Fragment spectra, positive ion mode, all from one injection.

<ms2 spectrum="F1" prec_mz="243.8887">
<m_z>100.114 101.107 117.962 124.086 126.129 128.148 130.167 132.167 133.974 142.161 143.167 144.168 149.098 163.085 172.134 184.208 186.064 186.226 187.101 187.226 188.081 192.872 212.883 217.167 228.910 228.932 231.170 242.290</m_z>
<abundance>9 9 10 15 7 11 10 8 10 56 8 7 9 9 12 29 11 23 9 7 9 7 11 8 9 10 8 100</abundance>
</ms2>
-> Not annotated. It comes off at 13.6 min.

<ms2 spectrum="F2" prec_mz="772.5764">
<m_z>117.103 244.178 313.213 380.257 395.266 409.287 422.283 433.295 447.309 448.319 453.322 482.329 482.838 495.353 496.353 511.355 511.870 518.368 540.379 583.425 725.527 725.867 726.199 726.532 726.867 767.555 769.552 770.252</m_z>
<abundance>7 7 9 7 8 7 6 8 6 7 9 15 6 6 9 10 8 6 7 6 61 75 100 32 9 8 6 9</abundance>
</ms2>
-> Mass differences fit C2H6O to 726.532. By mass alone: 117.103 C5H13N2O+. It comes off at 11.6 min.

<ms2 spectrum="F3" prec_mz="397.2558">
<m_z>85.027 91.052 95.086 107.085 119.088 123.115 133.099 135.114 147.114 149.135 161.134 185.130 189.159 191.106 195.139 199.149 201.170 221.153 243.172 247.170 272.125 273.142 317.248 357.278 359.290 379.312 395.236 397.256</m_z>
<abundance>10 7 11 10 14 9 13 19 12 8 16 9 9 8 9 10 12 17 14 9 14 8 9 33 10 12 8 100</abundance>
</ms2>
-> By mass alone: 95.086 C7H11+. It comes off at 6.1 min.

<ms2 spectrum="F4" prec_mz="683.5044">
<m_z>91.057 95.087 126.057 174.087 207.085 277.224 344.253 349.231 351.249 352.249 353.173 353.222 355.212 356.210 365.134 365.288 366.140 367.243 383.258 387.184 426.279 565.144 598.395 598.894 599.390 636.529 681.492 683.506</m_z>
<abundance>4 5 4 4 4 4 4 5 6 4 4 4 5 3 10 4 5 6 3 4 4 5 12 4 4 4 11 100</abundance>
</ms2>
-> By mass alone: 95.087 C7H11+. It comes off at 6.8 min.

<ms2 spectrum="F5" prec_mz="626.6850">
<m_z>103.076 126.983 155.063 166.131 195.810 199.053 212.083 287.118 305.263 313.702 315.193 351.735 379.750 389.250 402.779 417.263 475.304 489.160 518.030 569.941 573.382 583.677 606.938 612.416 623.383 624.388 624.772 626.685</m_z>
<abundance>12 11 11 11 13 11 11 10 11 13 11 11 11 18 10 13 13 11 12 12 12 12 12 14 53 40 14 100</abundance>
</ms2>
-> Mass differences fit HNCO to 583.677. By mass alone: 103.076 C5H11O2+. It comes off at 12.1 min.

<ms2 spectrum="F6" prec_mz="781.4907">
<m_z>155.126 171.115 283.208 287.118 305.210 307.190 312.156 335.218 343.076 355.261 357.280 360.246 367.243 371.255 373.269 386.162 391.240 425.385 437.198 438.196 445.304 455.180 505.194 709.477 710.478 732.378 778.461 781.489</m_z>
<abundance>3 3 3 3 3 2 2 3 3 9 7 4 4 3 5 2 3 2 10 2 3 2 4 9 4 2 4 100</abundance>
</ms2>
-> Unassigned. It comes off at 6.0 min.

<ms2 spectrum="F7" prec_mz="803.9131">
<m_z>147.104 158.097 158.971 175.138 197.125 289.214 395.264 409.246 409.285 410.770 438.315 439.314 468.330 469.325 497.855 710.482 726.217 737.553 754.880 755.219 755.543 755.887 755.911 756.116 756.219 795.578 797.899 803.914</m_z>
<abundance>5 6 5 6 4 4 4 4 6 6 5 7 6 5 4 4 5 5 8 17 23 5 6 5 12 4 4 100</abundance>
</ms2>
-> Mass differences fit CH4S to 755.911. By mass alone: 158.097 C11H12N+. It comes off at 11.4 min.

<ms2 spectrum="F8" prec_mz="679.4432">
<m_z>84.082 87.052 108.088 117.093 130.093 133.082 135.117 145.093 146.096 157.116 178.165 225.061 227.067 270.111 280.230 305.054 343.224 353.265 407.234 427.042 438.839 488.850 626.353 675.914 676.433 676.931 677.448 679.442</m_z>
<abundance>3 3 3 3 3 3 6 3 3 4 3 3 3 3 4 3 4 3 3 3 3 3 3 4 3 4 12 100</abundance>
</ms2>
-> By mass alone: 135.117 C10H15+. It comes off at 7.4 min.

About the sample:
Organism or sample type: Mus musculus
Instrument: maXis
Run details: method: C18 reverse phase, positive ESI LC-MS/MS; treatment stage: Treatment; time: day of treatment: d7; treatment: 6SL in drinking water; material: feces
